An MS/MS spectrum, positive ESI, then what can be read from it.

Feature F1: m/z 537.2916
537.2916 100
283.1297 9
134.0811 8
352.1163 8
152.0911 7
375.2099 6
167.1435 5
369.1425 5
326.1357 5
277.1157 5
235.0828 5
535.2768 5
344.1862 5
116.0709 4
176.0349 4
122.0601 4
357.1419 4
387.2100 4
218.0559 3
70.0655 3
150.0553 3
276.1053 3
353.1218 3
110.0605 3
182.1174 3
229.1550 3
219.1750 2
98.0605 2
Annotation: Low-mass fragments fit 167.1435 C11H19O+, 134.0811 C5H12NO3+, 122.0601 C7H8NO+, 116.0709 C5H10NO2+, 110.0605 C6H8NO+, 98.0605 C5H8NO+, 70.0655 C4H8N+. No confident formula. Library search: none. Retention 6.8 min.

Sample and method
Source: Burkholderia
Mass spectrometer: impact
This injection: medium: LB; time: 24 h; strain: Burkholderia multivorans CF-1; extract: solid-phase extraction
Data set: Burkholderia trimethoprim LB
Accession: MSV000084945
